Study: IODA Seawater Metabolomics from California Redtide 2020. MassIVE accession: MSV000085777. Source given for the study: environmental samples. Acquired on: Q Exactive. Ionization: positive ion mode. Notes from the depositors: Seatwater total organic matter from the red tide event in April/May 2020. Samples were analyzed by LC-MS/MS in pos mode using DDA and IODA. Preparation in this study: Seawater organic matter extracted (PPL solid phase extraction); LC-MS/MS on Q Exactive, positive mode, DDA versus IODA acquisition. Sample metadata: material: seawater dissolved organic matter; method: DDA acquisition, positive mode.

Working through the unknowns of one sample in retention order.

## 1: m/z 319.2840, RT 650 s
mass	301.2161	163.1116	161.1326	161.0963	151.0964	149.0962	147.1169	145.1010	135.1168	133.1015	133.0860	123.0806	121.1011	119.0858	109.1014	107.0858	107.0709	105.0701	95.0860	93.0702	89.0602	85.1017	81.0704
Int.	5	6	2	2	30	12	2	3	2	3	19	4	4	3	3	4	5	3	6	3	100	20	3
[M+H]+ of C18H38O4; probably Triethylene Glycol Monododecyl Ether, CCCCCCCCCCCCOCCOCCOCCO or a near isomer. Class: Organooxygen compounds. Estimated probability 0.77.
Annotated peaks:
- m/z 151.0964 C6H15O4+
- m/z 107.0858 C8H11+
- m/z 107.0709 C4H11O3+
- m/z 95.0860 C7H11+
- m/z 85.1017 C6H13+
Possible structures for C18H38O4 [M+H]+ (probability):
- 0.77 Triethylene Glycol Monododecyl Ether, CCCCCCCCCCCCOCCOCCOCCO
- 0.23 not listed

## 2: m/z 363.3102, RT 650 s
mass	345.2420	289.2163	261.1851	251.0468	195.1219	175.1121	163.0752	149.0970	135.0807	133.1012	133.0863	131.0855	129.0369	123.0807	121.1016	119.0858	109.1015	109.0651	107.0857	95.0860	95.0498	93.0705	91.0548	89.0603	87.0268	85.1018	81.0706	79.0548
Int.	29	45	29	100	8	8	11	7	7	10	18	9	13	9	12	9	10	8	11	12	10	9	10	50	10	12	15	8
Composition C20H43O5+; not identified further. A better scan would help confirm this. Some main peaks are unassigned, so the spectrum may be mixed.

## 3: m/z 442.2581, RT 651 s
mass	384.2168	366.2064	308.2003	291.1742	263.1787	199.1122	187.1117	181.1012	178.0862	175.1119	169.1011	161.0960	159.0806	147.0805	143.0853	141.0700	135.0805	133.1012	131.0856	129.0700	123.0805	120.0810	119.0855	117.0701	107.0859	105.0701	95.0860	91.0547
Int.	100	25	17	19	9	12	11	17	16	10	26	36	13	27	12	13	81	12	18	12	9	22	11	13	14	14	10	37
Best ion formula, uncertain: C26H36NO5+. Estimated probability 0.82.
Annotated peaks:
- m/z 384.2168 C23H30NO4+ (loss of C3H6O)
- m/z 366.2064 C23H28NO3+ (loss of C3H8O2)
- m/z 291.1742 C21H23O+
- m/z 199.1122 C14H15O+
- m/z 187.1117 C13H15O+
- m/z 181.1012 C14H13+
- m/z 178.0862 C10H12NO2+
- m/z 175.1119 C12H15O+
- m/z 169.1011 C13H13+
- m/z 161.0960 C11H13O+
- m/z 159.0806 C11H11O+
- m/z 147.0805 C10H11O+
- m/z 143.0853 C11H11+
- m/z 141.0700 C11H9+
- m/z 135.0805 C9H11O+
- m/z 133.1012 C10H13+
- m/z 131.0856 C10H11+
- m/z 129.0700 C10H9+
- m/z 123.0805 C8H11O+
- m/z 120.0810 C8H10N+
- m/z 119.0855 C9H11+
- m/z 117.0701 C9H9+
- m/z 107.0859 C8H11+
- m/z 105.0701 C8H9+
- m/z 95.0860 C7H11+
- m/z 91.0547 C7H7+

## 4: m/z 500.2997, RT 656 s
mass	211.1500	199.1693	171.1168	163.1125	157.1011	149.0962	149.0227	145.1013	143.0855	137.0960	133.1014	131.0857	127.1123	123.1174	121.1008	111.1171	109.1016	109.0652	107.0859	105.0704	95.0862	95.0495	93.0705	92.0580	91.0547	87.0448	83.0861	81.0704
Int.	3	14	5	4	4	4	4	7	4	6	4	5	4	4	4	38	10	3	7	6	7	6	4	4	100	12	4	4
Likely formula C29H38O6 ([M+NH4]+, ion C29H42NO6+). Estimated probability 0.88.
Annotated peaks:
- m/z 199.1693 C12H23O2+
- m/z 171.1168 C13H15+
- m/z 157.1011 C12H13+
- m/z 145.1013 C11H13+
- m/z 137.0960 C9H13O+
- m/z 133.1014 C10H13+
- m/z 131.0857 C10H11+
- m/z 127.1123 C8H15O+
- m/z 111.1171 C8H15+
- m/z 109.1016 C8H13+
- m/z 107.0859 C8H11+
- m/z 105.0704 C8H9+
- m/z 95.0862 C7H11+
- m/z 95.0495 C6H7O+
- m/z 91.0547 C7H7+
- m/z 87.0448 C4H7O2+
- m/z 81.0704 C6H9+

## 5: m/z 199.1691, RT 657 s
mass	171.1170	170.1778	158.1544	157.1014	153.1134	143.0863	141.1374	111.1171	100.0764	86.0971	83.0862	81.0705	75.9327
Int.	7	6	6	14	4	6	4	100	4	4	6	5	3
Likely formula C12H22O2 ([M+H]+, ion C12H23O2+). A better scan would help confirm this. Estimated probability 0.84.
Annotated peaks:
- m/z 111.1171 C8H15+ (loss of C4H8O2)
- m/z 83.0862 C6H11+
- m/z 81.0705 C6H9+

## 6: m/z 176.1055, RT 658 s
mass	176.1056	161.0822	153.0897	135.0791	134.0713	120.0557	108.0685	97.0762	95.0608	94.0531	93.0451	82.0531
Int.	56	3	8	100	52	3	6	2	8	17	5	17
Low-mass fragments fit 134.0713 C7H8N3+. Formula: undetermined. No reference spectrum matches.

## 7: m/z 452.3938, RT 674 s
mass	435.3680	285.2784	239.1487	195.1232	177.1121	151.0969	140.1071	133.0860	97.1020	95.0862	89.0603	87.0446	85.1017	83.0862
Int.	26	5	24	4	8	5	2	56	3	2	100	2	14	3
[M+NH4]+ of C24H50O6; probably CCCCCCCCCCCCCCOCCOCCOCCOCCOCCO or a near isomer. Class: Organooxygen compounds. Estimated probability 0.73.
Annotated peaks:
- m/z 435.3680 C24H51O6+ (loss of NH3)
- m/z 239.1487 C10H23O6+
- m/z 195.1232 C8H19O5+
- m/z 151.0969 C6H15O4+
- m/z 85.1017 C6H13+
Possible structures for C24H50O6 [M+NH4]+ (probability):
- 0.73 CCCCCCCCCCCCCCOCCOCCOCCOCCOCCO
- 0.27 not listed

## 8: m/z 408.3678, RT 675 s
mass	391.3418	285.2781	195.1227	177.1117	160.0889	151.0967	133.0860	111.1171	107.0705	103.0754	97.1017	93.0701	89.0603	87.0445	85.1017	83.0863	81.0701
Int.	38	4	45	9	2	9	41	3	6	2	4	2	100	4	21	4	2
[M+NH4]+ of C22H46O5; a weak lead is 2-[2-[2-(2-tetradecoxyethoxy)ethoxy]ethoxy]ethanol, CCCCCCCCCCCCCCOCCOCCOCCOCCO or something close to it. Class: Organooxygen compounds. Estimated probability 0.69.
Annotated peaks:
- m/z 391.3418 C22H47O5+ (loss of NH3)
- m/z 195.1227 C8H19O5+
- m/z 151.0967 C6H15O4+
- m/z 107.0705 C4H11O3+
- m/z 87.0445 C4H7O2+
- m/z 85.1017 C6H13+
Possible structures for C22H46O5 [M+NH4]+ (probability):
- 0.69 2-[2-[2-(2-tetradecoxyethoxy)ethoxy]ethoxy]ethanol, CCCCCCCCCCCCCCOCCOCCOCCOCCO
- 0.31 not listed

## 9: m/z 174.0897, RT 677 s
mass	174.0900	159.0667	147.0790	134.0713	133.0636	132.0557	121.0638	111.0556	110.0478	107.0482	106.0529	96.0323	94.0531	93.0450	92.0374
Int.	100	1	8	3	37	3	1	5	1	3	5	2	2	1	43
Neutral losses: HCN to 147.0790. Low-mass fragments fit 134.0713 C7H8N3+, 132.0557 C7H6N3+. Formula: undetermined. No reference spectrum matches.

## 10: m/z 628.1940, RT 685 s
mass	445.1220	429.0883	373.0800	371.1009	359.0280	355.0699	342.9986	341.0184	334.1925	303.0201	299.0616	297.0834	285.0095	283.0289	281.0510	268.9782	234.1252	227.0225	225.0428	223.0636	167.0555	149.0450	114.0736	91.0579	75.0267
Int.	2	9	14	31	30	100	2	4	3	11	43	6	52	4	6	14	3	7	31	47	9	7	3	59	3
Reads as siloxane background ion. Estimated probability 0.95.

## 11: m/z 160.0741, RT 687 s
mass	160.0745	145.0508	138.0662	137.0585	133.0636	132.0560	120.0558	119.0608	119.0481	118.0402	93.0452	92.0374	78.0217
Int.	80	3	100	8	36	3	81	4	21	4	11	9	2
Neutral losses: HCN to 133.0636. Low-mass fragments fit 120.0558 C6H6N3+, 93.0452 C5H5N2+. Formula: undetermined. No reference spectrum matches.

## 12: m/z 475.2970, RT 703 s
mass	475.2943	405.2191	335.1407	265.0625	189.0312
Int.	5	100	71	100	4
Best ion formula, uncertain: C28H44O4P+. Class: Organic phosphoric acids and derivatives. Estimated probability 0.85.
Annotated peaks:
- m/z 475.2943 C28H44O4P+ (precursor)
- m/z 405.2191 C23H34O4P+ (loss of C5H10)
- m/z 335.1407 C18H24O4P+
- m/z 265.0625 C13H14O4P+

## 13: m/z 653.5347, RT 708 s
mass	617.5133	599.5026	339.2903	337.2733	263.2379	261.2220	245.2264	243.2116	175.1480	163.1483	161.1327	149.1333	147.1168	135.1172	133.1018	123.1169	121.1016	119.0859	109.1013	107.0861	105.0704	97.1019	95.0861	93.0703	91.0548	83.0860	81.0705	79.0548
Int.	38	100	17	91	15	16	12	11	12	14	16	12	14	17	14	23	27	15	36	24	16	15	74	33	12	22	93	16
Best ion formula, uncertain: C39H73O7+.
Annotated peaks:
- m/z 617.5133 C39H69O5+ (loss of 2 H2O)
- m/z 599.5026 C39H67O4+ (loss of 3 H2O)
- m/z 339.2903 C21H39O3+
- m/z 337.2733 C21H37O3+
- m/z 263.2379 C18H31O+
- m/z 261.2220 C18H29O+
- m/z 245.2264 C18H29+
- m/z 243.2116 C18H27+
- m/z 175.1480 C13H19+
- m/z 163.1483 C12H19+
- m/z 161.1327 C12H17+
- m/z 149.1333 C11H17+
- m/z 147.1168 C11H15+
- m/z 135.1172 C10H15+
- m/z 133.1018 C10H13+
- m/z 123.1169 C9H15+
- m/z 121.1016 C9H13+
- m/z 119.0859 C9H11+
- m/z 109.1013 C8H13+
- m/z 107.0861 C8H11+
- m/z 105.0704 C8H9+
- m/z 97.1019 C7H13+
- m/z 95.0861 C7H11+
- m/z 93.0703 C7H9+
- m/z 91.0548 C7H7+
- m/z 83.0860 C6H11+
- m/z 81.0705 C6H9+
- m/z 79.0548 C6H7+

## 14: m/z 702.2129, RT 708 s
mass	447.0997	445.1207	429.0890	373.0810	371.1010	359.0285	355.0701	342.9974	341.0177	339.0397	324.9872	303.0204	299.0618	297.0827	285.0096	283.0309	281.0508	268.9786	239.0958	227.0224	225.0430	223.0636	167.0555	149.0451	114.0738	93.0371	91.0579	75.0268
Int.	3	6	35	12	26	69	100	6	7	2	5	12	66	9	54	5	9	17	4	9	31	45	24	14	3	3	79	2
Reads as siloxane background ion. Estimated probability 0.95.

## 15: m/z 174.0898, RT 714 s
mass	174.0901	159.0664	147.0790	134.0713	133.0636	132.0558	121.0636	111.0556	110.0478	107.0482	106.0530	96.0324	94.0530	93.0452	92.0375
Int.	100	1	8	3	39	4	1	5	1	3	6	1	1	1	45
Neutral losses: HCN to 147.0790. Low-mass fragments fit 134.0713 C7H8N3+, 132.0558 C7H6N3+. Formula: undetermined. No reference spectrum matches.

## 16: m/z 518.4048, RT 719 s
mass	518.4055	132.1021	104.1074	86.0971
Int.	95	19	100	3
[M+H]+ of C28H55NO7; a weak lead is LDGCC 18:0, CCCCCCCCCCCCCCCCCC(=O)OCC(O)COC(OCC[N+](C)(C)C)C(=O)[O-] or something close to it. Estimated probability 0.61.
Annotated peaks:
- m/z 518.4055 C28H56NO7+ (precursor)
- m/z 132.1021 C6H14NO2+
- m/z 104.1074 C5H14NO+
Possible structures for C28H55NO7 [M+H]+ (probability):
- 0.61 LDGCC 18:0, CCCCCCCCCCCCCCCCCC(=O)OCC(O)COC(OCC[N+](C)(C)C)C(=O)[O-]
- 0.39 not listed

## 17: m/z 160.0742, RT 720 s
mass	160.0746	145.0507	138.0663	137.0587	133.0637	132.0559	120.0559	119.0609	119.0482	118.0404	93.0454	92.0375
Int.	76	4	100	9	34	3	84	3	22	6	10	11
Neutral losses: HCN to 133.0637. Low-mass fragments fit 120.0559 C6H6N3+, 118.0404 C6H4N3+, 93.0454 C5H5N2+. Formula: undetermined. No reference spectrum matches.

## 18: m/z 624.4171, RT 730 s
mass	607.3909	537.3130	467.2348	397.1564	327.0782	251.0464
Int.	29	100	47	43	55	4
Likely formula C38H55O4P ([M+NH4]+, ion C38H59NO4P+). Estimated probability 0.78.
Annotated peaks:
- m/z 607.3909 C38H56O4P+ (loss of NH3)
- m/z 537.3130 C33H46O4P+ (loss of C5H13N)
- m/z 467.2348 C28H36O4P+
- m/z 397.1564 C23H26O4P+
- m/z 327.0782 C18H16O4P+
Possible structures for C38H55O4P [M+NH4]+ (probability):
- 0.12 CCC(C)(C)c1ccc(OP(=O)(Oc2ccccc2)Oc2ccc(C(C)(C)CC)cc2C(C)(C)CC)c(C(C)(C)CC)c1 (in silico)
- 0.03 CCC(C)(C)c1ccc(OP(=O)(Oc2ccc(C(C)(C)CC)cc2)Oc2ccc(C(C)(C)CC)cc2C(C)(C)CC)cc1 (in silico)
- 0.85 not listed

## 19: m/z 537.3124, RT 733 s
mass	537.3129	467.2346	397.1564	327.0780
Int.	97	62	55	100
Likely formula C33H45O4P ([M+H]+, ion C33H46O4P+). Class: Organic phosphoric acids and derivatives. Estimated probability 0.79.
Annotated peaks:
- m/z 537.3129 C33H46O4P+ (precursor)
- m/z 467.2346 C28H36O4P+ (loss of C5H10)
- m/z 397.1564 C23H26O4P+
- m/z 327.0780 C18H16O4P+
Possible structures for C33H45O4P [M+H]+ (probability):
- 0.49 tris[4-(2-methylbutan-2-yl)phenyl] phosphate, CCC(C)(C)c1ccc(OP(=O)(Oc2ccc(C(C)(C)CC)cc2)Oc2ccc(C(C)(C)CC)cc2)cc1
- 0.03 tris[2-(2-methylbutan-2-yl)phenyl] phosphate, CCC(C)(C)c1ccccc1OP(=O)(Oc1ccccc1C(C)(C)CC)Oc1ccccc1C(C)(C)CC
- 0.03 tris(4-pentan-3-ylphenyl) phosphate, CCC(CC)c1ccc(OP(=O)(Oc2ccc(C(CC)CC)cc2)Oc2ccc(C(CC)CC)cc2)cc1
- 0.45 not listed
